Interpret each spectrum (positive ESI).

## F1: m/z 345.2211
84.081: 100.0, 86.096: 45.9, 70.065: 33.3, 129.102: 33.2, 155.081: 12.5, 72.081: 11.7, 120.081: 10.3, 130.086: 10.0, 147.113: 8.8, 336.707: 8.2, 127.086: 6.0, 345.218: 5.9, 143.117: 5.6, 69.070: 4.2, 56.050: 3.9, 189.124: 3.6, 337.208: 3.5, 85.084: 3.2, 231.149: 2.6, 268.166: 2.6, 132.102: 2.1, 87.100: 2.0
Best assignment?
Low-mass fragments fit 155.081 C7H11N2O2+, 147.113 C6H15N2O2+, 130.086 C6H12NO2+, 129.102 C6H13N2O+, 127.086 C6H11N2O+, 120.081 C8H10N+, 86.096 C5H12N+, 84.081 C5H10N+, 72.081 C4H10N+, 70.065 C4H8N+. Commonly read as 86.096 (leucine or isoleucine immonium), 84.081 (lysine or pipecolate immonium), 70.065 (proline immonium), though other structures fit. It comes off at 211 s.

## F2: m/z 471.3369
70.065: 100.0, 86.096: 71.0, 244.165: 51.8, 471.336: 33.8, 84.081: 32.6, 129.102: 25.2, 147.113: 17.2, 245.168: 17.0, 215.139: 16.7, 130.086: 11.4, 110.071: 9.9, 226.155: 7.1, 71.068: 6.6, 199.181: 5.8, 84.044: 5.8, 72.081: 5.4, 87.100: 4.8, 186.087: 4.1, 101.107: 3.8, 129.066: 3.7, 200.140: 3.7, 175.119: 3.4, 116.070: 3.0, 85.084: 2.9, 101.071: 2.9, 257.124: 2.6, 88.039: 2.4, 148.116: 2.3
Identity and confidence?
Ion formula C23H44N5O5+; adduct and structure open. Class: Polypeptides. The selected precursor is its M+1 isotope peak. It comes off at 200 s.

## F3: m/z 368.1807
159.113: 100.0 [C7H15N2O2+], 72.081: 71.9 [C4H10N+], 187.108: 40.6 [C8H15N2O3+ loss of C9H11NO3], 60.045: 25.1 [C2H6NO+], 70.065: 24.6 [C4H8N+], 136.076: 22.2 [C8H10NO+], 182.081: 20.4 [C9H12NO3+ loss of C8H14N2O3], 87.055: 17.8 [C3H7N2O+], 114.091: 17.3 [C6H12NO+], 86.096: 14.3 [C5H12N+], 84.081: 12.0 [C5H10N+], 120.081: 12.0 [C8H10N+], 110.071: 11.4 [C5H8N3+], 165.055: 10.7 [C9H9O3+], 55.054: 5.7 [C4H7+], 166.086: 5.7 [C9H12NO2+], 129.102: 5.2 [C6H13N2O+], 359.202: 4.7, 88.039: 3.9, 84.044: 3.8, 119.049: 3.8, 157.061: 3.6, 175.119: 3.4, 123.044: 3.3, 70.029: 3.0, 203.067: 2.9, 250.118: 2.8, 146.060: 2.5
What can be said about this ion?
[M+H]+ of C17H25N3O6; a weak lead is Ser-Val-Tyr, CC(C)C(NC(=O)C(N)CO)C(=O)NC(Cc1ccc(O)cc1)C(=O)O or something close to it. It comes off at 188 s.
Ranked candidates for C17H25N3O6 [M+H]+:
Ser-Val-Tyr, CC(C)C(NC(=O)C(N)CO)C(=O)NC(Cc1ccc(O)cc1)C(=O)O 28%
Val-Ser-Tyr, CC(C)C(N)C(=O)NC(CO)C(=O)NC(Cc1ccc(O)cc1)C(=O)O 5%
other 67%

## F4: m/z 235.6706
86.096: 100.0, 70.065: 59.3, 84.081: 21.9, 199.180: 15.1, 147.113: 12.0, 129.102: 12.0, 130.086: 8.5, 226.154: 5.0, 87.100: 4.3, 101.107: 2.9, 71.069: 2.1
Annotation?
Unknown. It comes off at 199 s.

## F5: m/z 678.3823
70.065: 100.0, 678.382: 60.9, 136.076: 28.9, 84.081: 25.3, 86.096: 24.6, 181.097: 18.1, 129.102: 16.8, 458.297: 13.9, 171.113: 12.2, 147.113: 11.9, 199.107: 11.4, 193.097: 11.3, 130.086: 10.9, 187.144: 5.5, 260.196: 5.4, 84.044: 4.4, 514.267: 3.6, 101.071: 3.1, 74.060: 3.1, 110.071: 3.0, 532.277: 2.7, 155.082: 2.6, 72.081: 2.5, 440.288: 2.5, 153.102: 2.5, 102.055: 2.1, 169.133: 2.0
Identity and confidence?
Low-mass fragments fit 171.113 C8H15N2O2+, 147.113 C6H15N2O2+, 136.076 C8H10NO+, 130.086 C6H12NO2+, 129.102 C6H13N2O+, 86.096 C5H12N+, 84.081 C5H10N+, 70.065 C4H8N+. Commonly read as 136.076 (tyrosine immonium), 86.096 (leucine or isoleucine immonium), 84.081 (lysine or pipecolate immonium), though other structures fit. It comes off at 208 s.

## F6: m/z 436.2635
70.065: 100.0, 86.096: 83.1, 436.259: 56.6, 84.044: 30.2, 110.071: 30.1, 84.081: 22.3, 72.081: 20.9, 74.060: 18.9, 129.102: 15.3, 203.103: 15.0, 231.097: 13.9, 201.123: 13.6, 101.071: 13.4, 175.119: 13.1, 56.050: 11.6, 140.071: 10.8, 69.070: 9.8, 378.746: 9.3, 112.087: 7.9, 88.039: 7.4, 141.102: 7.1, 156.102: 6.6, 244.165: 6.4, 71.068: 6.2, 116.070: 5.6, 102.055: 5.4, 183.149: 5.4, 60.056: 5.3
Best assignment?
Low-mass fragments fit 156.102 C8H14NO2+, 141.102 C7H13N2O+, 140.071 C7H10NO2+, 129.102 C6H13N2O+, 116.070 C5H10NO2+, 112.087 C5H10N3+, 110.071 C5H8N3+, 102.055 C4H8NO2+, 101.071 C4H9N2O+, 88.039 C3H6NO2+, 86.096 C5H12N+, 84.081 C5H10N+, 84.044 C4H6NO+, 74.060 C3H8NO+, 72.081 C4H10N+, 70.065 C4H8N+, 69.070 C5H9+, 56.050 C3H6N+. Commonly read as 110.071 (histidine immonium), 86.096 (leucine or isoleucine immonium), 84.081 (lysine or pipecolate immonium), though other structures fit. It comes off at 203 s.

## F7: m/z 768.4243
70.065: 100.0 [C4H8N+], 768.425: 34.5 [precursor], 183.149: 15.5 [C10H19N2O+], 84.081: 13.8 [C5H10N+], 244.165: 9.9 [C11H22N3O3+], 129.102: 7.4 [C6H13N2O+], 211.144: 6.7 [C11H19N2O2+], 325.187: 6.6, 86.096: 5.9 [C5H12N+], 147.113: 5.5 [C6H15N2O2+], 173.092: 5.4 [C7H13N2O3+], 130.086: 4.7 [C6H12NO2+], 568.344: 4.3, 84.044: 3.6, 155.082: 3.1, 110.071: 3.0, 141.102: 2.7, 750.413: 2.4, 201.087: 2.4, 116.070: 2.4, 102.055: 2.4, 226.155: 2.3, 280.127: 2.1, 136.076: 2.0
Identity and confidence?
[M+H]+ of C34H57N9O11; a weak lead is CC(C)CC(NC(=O)C1CCCN1C(=O)C(C)NC(=O)C(N)CCC(=O)O)C(=O)NC(CC(N)=O)C(=O)N1CCCC1C(=O)NC(CCCCN)C(=O)O or something close to it. It comes off at 195 s.
Ranked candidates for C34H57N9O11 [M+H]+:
CC(C)CC(NC(=O)C1CCCN1C(=O)C(C)NC(=O)C(N)CCC(=O)O)C(=O)NC(CC(N)=O)C(=O)N1CCCC1C(=O)NC(CCCCN)C(=O)O 21%
other 79%

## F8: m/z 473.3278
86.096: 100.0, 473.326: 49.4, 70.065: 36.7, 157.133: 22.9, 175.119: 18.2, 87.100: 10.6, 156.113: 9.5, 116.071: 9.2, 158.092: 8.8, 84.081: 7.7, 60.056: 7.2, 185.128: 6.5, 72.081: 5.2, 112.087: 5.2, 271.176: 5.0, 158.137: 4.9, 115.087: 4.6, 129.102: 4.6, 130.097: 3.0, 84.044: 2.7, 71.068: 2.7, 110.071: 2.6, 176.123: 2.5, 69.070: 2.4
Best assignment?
Ion C21H42N7O5+, likely [M+H]+ of C21H41N7O5; structure open. The selected precursor is its M+1 isotope peak. It comes off at 198 s.

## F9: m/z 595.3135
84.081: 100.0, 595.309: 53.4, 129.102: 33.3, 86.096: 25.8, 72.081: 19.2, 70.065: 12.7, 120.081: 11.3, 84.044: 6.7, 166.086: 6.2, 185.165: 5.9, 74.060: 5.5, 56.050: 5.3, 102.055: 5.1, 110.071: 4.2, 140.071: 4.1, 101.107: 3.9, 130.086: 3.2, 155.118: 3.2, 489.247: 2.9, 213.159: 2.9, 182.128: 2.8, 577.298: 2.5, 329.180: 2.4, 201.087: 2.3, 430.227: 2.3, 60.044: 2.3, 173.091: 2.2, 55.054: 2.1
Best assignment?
Low-mass fragments fit 129.102 C6H13N2O+, 120.081 C8H10N+, 102.055 C4H8NO2+, 86.096 C5H12N+, 84.081 C5H10N+, 84.044 C4H6NO+, 74.060 C3H8NO+, 72.081 C4H10N+, 70.065 C4H8N+, 56.050 C3H6N+. Commonly read as 86.096 (leucine or isoleucine immonium), 84.081 (lysine or pipecolate immonium), though other structures fit. It comes off at 187 s.

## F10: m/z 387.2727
84.081: 100.0 [C5H10N+], 183.149: 13.2 [C10H19N2O+], 129.139: 7.6 [C7H17N2+], 72.081: 7.0 [C4H10N+], 228.207: 6.7 [C12H26N3O+ loss of C5H9N3O3], 274.212: 6.5 [C13H28N3O3+ loss of C4H7N3O], 70.065: 5.4 [C4H8N+], 138.128: 3.8, 256.201: 3.3, 85.065: 2.6, 86.096: 2.5, 175.144: 2.3, 102.091: 2.1, 56.050: 2.0
Which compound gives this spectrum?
Ion formula probably C17H35N6O4+. It comes off at 185 s.

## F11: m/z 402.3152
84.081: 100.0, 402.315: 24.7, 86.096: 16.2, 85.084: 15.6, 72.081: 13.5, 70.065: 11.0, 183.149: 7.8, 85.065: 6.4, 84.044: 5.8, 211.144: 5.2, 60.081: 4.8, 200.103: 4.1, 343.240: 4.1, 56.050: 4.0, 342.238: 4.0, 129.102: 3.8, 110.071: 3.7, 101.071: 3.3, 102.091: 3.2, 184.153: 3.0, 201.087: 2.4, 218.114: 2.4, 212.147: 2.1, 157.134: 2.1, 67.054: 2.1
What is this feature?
Ion formula probably C20H41N4O4+. The selected precursor is its M+1 isotope peak. It comes off at 185 s.

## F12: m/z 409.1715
84.044: 100.0 [C4H6NO+], 120.081: 58.1 [C8H10N+], 86.096: 57.8 [C5H12N+], 84.081: 33.5 [C5H10N+], 72.081: 33.2 [C4H10N+], 70.065: 33.2 [C4H8N+], 166.086: 27.4 [C9H12NO2+], 102.055: 26.6 [C4H8NO2+], 226.082: 16.2 [C9H12N3O4+ loss of C9H13NO3], 244.092: 15.9 [C9H14N3O5+ loss of C9H11NO2], 87.055: 13.3 [C3H7N2O+], 129.102: 12.9 [C6H13N2O+], 101.071: 12.8 [C4H9N2O+], 328.127: 12.8 [C14H20N2O7+•], 181.060: 10.6 [C8H9N2O3+], 129.066: 10.1 [C5H9N2O2+], 197.128: 9.4 [C10H17N2O2+], 56.050: 9.3 [C3H6N+], 216.098: 9.0 [C8H14N3O4+ loss of C10H11NO3], 175.119: 8.3 [C6H15N4O2+], 70.029: 7.3 [C3H4NO+], 215.138: 7.2 [C10H19N2O3+ loss of C8H6N2O4], 83.060: 7.1 [C4H7N2+], 391.160: 6.9 [C18H23N4O6+ loss of H2O], 199.071: 6.6 [C8H11N2O4+], 139.050: 6.2 [C6H7N2O2+], 110.071: 6.1 [C5H8N3+], 74.060: 5.6 [C3H8NO+]
What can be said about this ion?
[M+H]+ of C18H24N4O7; a weak lead is Gln-Asp-Phe, NC(=O)CCC(N)C(=O)NC(CC(=O)O)C(=O)NC(Cc1ccccc1)C(=O)O or something close to it. Class: Polypeptides. It comes off at 195 s.
Ranked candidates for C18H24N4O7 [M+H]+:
Gln-Asp-Phe, NC(=O)CCC(N)C(=O)NC(CC(=O)O)C(=O)NC(Cc1ccccc1)C(=O)O 68%
other 32%

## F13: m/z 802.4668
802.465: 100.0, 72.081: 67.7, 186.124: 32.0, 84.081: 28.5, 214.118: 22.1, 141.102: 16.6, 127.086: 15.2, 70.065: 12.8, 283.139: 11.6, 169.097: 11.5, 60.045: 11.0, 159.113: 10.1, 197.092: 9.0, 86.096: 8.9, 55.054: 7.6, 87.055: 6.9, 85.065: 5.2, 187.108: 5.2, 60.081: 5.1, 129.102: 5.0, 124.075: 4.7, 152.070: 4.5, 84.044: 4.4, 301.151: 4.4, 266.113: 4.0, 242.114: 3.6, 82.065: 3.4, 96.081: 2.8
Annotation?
Low-mass fragments fit 169.097 C8H13N2O2+, 159.113 C7H15N2O2+, 152.070 C8H10NO2+, 141.102 C7H13N2O+, 129.102 C6H13N2O+, 127.086 C6H11N2O+, 87.055 C3H7N2O+, 86.096 C5H12N+, 85.065 C5H9O+, 84.081 C5H10N+, 84.044 C4H6NO+, 82.065 C5H8N+, 72.081 C4H10N+, 70.065 C4H8N+, 60.081 C3H10N+, 60.045 C2H6NO+, 55.054 C4H7+. Commonly read as 84.081 (lysine or pipecolate immonium), 70.065 (proline immonium), though other structures fit. It comes off at 209 s.

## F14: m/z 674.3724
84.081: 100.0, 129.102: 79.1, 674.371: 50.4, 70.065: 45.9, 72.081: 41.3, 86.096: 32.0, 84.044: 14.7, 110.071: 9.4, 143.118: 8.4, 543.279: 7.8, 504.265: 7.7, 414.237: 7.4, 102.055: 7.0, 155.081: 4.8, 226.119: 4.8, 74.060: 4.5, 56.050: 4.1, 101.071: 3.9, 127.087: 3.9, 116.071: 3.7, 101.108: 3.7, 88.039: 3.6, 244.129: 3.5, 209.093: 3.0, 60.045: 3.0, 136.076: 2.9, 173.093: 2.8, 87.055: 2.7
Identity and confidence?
Low-mass fragments fit 143.118 C7H15N2O+, 129.102 C6H13N2O+, 110.071 C5H8N3+, 102.055 C4H8NO2+, 86.096 C5H12N+, 84.081 C5H10N+, 84.044 C4H6NO+, 72.081 C4H10N+, 70.065 C4H8N+. Commonly read as 86.096 (leucine or isoleucine immonium), 84.081 (lysine or pipecolate immonium), 70.065 (proline immonium), though other structures fit. It comes off at 205 s.

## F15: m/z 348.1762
86.096: 100.0 [C5H12N+], 74.060: 73.9 [C3H8NO+], 217.082: 58.3 [C8H13N2O5+ loss of C6H13NO2], 132.102: 51.5 [C6H14NO2+], 171.076: 35.1 [C7H11N2O3+ loss of C7H15NO4], 84.044: 34.0 [C4H6NO+], 189.087: 30.7 [C7H13N2O4+ loss of C7H13NO3], 126.055: 24.7 [C6H8NO2+], 129.066: 24.5 [C5H9N2O2+], 70.065: 21.4 [C4H8N+], 110.071: 20.8 [C5H8N3+], 56.050: 19.0 [C3H6N+], 144.066: 16.5 [C6H10NO3+], 88.039: 15.1 [C3H6NO2+], 101.071: 13.4 [C4H9N2O+], 247.129: 12.3 [C10H19N2O5+ loss of C4H7NO2], 60.045: 11.7 [C2H6NO+], 84.081: 10.2 [C5H10N+], 102.055: 9.2 [C4H8NO2+], 199.071: 8.6 [C8H11N2O4+ loss of C6H15NO3], 145.097: 8.2 [C6H13N2O2+], 201.123: 7.8 [C9H17N2O3+ loss of C5H9NO4], 72.081: 7.4 [C4H10N+], 330.167: 6.6 [C14H24N3O6+ loss of H2O], 219.134: 5.3 [C9H19N2O4+ loss of C5H7NO3], 129.103: 4.5 [C6H13N2O+], 173.056: 4.5 [C6H9N2O4+ loss of C8H17NO3], 153.066: 4.5 [C7H9N2O2+ loss of C7H17NO5]
Best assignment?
[M+H]+ of C14H25N3O7; a weak lead is Thr-Asp-Ile, CCC(C)C(NC(=O)C(CC(=O)O)NC(=O)C(N)C(C)O)C(=O)O or something close to it. Class: Polypeptides. It comes off at 189 s.
Ranked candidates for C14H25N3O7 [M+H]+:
Thr-Asp-Ile, CCC(C)C(NC(=O)C(CC(=O)O)NC(=O)C(N)C(C)O)C(=O)O 29%
Thr-Asp-Leu, CC(C)CC(NC(=O)C(CC(=O)O)NC(=O)C(N)C(C)O)C(=O)O 10%
other 61%

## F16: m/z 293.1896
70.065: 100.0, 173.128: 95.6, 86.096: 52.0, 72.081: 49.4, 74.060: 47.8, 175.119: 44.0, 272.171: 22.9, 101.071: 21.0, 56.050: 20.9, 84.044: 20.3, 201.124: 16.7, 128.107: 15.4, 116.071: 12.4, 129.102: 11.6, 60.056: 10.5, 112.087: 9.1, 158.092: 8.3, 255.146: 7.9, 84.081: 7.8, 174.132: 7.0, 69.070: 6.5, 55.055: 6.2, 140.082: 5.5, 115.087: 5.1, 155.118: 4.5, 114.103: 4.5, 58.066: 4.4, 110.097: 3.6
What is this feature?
Low-mass fragments fit 173.128 C8H17N2O2+, 129.102 C6H13N2O+, 128.107 C7H14NO+, 116.071 C5H10NO2+, 115.087 C5H11N2O+, 101.071 C4H9N2O+, 86.096 C5H12N+, 84.081 C5H10N+, 84.044 C4H6NO+, 74.060 C3H8NO+, 72.081 C4H10N+, 70.065 C4H8N+, 69.070 C5H9+, 56.050 C3H6N+, 55.055 C4H7+. Commonly read as 86.096 (leucine or isoleucine immonium), 84.044 (glutamate or glutamine fragment), 70.065 (proline immonium), though other structures fit. It comes off at 202 s.

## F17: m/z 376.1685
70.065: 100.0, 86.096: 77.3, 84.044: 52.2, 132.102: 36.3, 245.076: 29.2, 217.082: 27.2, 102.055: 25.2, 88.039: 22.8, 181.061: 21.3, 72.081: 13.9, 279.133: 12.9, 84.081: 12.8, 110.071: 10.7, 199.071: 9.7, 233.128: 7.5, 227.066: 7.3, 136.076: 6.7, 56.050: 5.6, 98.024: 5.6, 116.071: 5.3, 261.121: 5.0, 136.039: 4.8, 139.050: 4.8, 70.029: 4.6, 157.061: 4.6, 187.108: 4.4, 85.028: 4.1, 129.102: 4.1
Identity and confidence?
Low-mass fragments fit 136.076 C8H10NO+, 132.102 C6H14NO2+, 116.071 C5H10NO2+, 110.071 C5H8N3+, 102.055 C4H8NO2+, 98.024 C4H4NO2+, 88.039 C3H6NO2+, 86.096 C5H12N+, 84.081 C5H10N+, 84.044 C4H6NO+, 72.081 C4H10N+, 70.065 C4H8N+, 56.050 C3H6N+. Commonly read as 86.096 (leucine or isoleucine immonium), 84.044 (glutamate or glutamine fragment), 70.065 (proline immonium), though other structures fit. Candidate ion formulas, none certain: C13H27N3NaO8+ 0.19. It comes off at 188 s.

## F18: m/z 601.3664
601.366: 100.0 [precursor], 86.096: 69.9 [C5H12N+], 84.081: 37.4 [C5H10N+], 228.134: 34.2 [C10H18N3O3+], 211.107: 33.5 [C10H15N2O3+], 129.102: 26.4 [C6H13N2O+], 70.065: 20.0 [C4H8N+], 204.134: 18.4 [C8H18N3O3+], 285.156: 14.9 [C12H21N4O4+], 200.139: 14.2 [C9H18N3O2+], 141.102: 12.2 [C7H13N2O+], 130.086: 11.6 [C6H12NO2+], 155.118: 9.6 [C8H15N2O+], 226.118: 9.2 [C10H16N3O3+], 143.118: 8.7 [C7H15N2O+], 374.239: 8.1 [C16H32N5O5+], 169.097: 7.9 [C8H13N2O2+], 72.081: 7.7 [C4H10N+], 147.113: 6.6 [C6H15N2O2+], 183.113: 6.3 [C9H15N2O2+], 84.044: 6.0 [C4H6NO+], 186.123: 5.8 [C8H16N3O2+], 87.055: 5.4 [C3H7N2O+], 268.129: 5.2 [C12H18N3O4+], 584.339: 4.9 [C26H46N7O8+ loss of NH3], 398.239: 4.1 [C18H32N5O5+], 69.070: 4.0 [C5H9+], 180.113: 4.0 [C9H14N3O+]
What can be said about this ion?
Ion C26H49N8O8+, likely [M+H]+ of C26H48N8O8; structure open. It comes off at 207 s.

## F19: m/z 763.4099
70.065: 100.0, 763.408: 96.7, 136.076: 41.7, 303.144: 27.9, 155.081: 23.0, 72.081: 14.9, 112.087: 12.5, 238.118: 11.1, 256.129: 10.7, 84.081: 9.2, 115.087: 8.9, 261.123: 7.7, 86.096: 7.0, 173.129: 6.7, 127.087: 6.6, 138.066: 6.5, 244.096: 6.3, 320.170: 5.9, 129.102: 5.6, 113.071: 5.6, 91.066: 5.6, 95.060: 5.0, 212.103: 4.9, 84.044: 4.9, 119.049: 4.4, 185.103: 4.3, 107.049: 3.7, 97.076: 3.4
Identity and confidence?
Low-mass fragments fit 173.129 C8H17N2O2+, 155.081 C7H11N2O2+, 138.066 C6H8N3O+, 136.076 C8H10NO+, 129.102 C6H13N2O+, 127.087 C6H11N2O+, 115.087 C5H11N2O+, 113.071 C5H9N2O+, 112.087 C5H10N3+, 86.096 C5H12N+, 84.081 C5H10N+, 72.081 C4H10N+, 70.065 C4H8N+. Commonly read as 136.076 (tyrosine immonium), 70.065 (proline immonium), though other structures fit. It comes off at 193 s.

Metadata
Organism: Mus musculus
MS platform: Q Exactive
Extract: 70% methanol
Material: jejunum
Genotype: Baat knockout
Data set: BAAT knockout mouse metabolome
MassIVE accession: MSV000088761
